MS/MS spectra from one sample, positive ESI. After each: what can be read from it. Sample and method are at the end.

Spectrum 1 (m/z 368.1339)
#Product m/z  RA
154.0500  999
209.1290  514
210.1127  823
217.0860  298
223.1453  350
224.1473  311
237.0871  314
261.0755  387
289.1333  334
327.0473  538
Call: Ion formula probably C17H22NO8+. Observed at 3.6 min.
Peak formulas, by exact mass: 154.0500 = C7H8NO3+ | 210.1127 = C11H16NO3+ | 217.0860 = C13H13O3+ | 261.0755 = C14H13O5+

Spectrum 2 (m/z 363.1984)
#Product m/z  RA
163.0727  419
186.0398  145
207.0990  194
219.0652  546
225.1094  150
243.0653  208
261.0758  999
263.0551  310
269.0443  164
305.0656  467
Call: Ion formula probably C13H27N6O6+. A better scan would help confirm this. Some main peaks are unassigned, so the spectrum may be mixed. Observed at 3.6 min.

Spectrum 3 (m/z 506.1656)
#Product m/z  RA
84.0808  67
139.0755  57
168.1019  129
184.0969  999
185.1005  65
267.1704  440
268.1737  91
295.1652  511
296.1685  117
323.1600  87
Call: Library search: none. No confident formula. By mass alone: 139.0755 C8H11O2+, 84.0808 C5H10N+. Observed at 3.6 min.

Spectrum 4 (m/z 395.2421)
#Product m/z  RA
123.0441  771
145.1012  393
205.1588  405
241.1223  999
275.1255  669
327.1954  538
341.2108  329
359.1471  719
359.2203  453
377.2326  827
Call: Likely formula C22H34O6 ([M+H]+, ion C22H35O6+). Class: Prenol lipids. Observed at 3.6 min.
Peak formulas, by exact mass: 123.0441 = C7H7O2+ | 145.1012 = C11H13+ | 205.1588 = C14H21O+ | 327.1954 = C21H27O3+ loss of CH8O3 | 341.2108 = C22H29O3+ loss of 3 H2O | 377.2326 = C22H33O5+ loss of H2O

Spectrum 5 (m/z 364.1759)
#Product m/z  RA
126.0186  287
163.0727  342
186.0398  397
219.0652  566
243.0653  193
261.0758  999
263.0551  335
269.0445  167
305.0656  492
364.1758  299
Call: Likely formula C19H25NO6 ([M+H]+, ion C19H26NO6+). Observed at 3.6 min.
Peak formulas, by exact mass: 126.0186 = C5H4NO3+ | 186.0398 = C7H8NO5+ | 219.0652 = C12H11O4+ | 261.0758 = C14H13O5+ | 263.0551 = C13H11O6+ | 364.1758 = precursor

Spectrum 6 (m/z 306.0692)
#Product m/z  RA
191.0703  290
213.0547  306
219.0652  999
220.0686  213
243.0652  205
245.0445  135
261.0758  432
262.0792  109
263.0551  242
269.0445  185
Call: Ion formula probably C15H13O7+. The selected precursor is its M+1 isotope peak. Observed at 3.6 min.

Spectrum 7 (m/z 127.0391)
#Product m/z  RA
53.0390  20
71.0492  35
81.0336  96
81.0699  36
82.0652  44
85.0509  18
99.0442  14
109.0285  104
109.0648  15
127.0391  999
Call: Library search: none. No confident formula. Precursor loses H2O to 109.0285, CO to 99.0442, CH2O2 to 81.0336, C2H2O3 to 53.0390. By mass alone: 109.0285 C6H5O2+, 99.0442 C5H7O2+, 81.0336 C5H5O+, 71.0492 C4H7O+, 53.0390 C4H5+. Observed at 3.6 min.

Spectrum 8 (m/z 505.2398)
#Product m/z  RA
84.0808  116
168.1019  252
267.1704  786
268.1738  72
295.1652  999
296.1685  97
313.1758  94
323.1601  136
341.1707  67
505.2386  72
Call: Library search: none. Tentative formulas, best first: C23H41N2O6S2+ (100% of fragment height). If right, neutral C23H40N2O6S2, [M+H]+. Assuming C23H41N2O6S2+: main product ions: 295.1652 C15H23N2O4+, 267.1704 C14H23N2O3+, 168.1019 C9H14NO2+, 84.0808 C5H10N+. Observed at 3.6 min.

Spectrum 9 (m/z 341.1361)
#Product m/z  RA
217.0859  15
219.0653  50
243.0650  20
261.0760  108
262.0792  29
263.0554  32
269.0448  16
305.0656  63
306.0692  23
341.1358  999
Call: Ion formula probably C18H22NaO5+. A better scan would help confirm this. Observed at 3.6 min.
Peak formulas, by exact mass: 217.0859 = C13H13O3+ | 219.0653 = C12H11O4+ | 243.0650 = C14H11O4+ loss of C4H11NaO | 261.0760 = C14H13O5+ loss of C4H9Na | 341.1358 = precursor

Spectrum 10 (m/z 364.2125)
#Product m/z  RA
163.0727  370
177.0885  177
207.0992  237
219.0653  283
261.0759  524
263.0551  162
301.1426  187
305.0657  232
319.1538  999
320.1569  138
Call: Likely formula C20H26O5 ([M+NH4]+, ion C20H30NO5+). Some main peaks are unassigned, so the spectrum may be mixed. Observed at 3.6 min.

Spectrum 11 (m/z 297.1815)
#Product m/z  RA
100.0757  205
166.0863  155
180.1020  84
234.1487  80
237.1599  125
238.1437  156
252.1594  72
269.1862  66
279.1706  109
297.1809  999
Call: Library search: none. Tentative formulas, best first: C15H25N2O4+ (96% of fragment height). If right, neutral C15H24N2O4, [M+H]+. Assuming C15H25N2O4+: peaks explained: 279.1706 C15H23N2O3+, 269.1862 C14H25N2O3+, 252.1594 C14H22NO3+, 238.1437 C13H20NO3+, 237.1599 C13H21N2O2+, 234.1487 C14H20NO2+, 180.1020 C10H14NO2+, 166.0863 C9H12NO2+, 100.0757 C5H10NO+. Precursor loses H2O to 279.1706, CO to 269.1862, CH3NO to 252.1594, C2H4O2 to 237.1599. Observed at 3.6 min.

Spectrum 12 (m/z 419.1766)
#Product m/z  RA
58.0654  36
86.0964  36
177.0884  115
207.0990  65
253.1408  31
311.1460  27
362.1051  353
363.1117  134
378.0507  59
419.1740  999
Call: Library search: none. No confident formula. By mass alone: 86.0964 C5H12N+, 58.0654 C3H8N+. Observed at 3.7 min.

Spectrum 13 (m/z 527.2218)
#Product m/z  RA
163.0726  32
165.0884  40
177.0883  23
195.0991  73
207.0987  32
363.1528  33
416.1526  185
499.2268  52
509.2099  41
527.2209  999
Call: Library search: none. No confident formula. Precursor loses CO to 499.2268. Observed at 3.7 min.

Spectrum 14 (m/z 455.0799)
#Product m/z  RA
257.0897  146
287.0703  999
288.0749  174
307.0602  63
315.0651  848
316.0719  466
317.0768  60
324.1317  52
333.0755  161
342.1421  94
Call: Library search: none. No confident formula. Observed at 3.7 min.

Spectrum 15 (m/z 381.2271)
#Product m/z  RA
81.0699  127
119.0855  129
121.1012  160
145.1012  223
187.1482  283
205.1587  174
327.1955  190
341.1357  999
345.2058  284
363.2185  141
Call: Likely formula C21H32O6 ([M+H]+, ion C21H33O6+). Class: Prenol lipids. Observed at 3.7 min.
Peak formulas, by exact mass: 81.0699 = C6H9+ | 119.0855 = C9H11+ | 121.1012 = C9H13+ | 145.1012 = C11H13+ | 187.1482 = C14H19+ | 205.1587 = C14H21O+ | 327.1955 = C21H27O3+ loss of 3 H2O | 345.2058 = C21H29O4+ loss of 2 H2O

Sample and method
Species: Alternaria
MS platform: Q Exactive
This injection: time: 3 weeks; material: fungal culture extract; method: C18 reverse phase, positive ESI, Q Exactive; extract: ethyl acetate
Data set: Chemical and Genetic Fungal Diversity
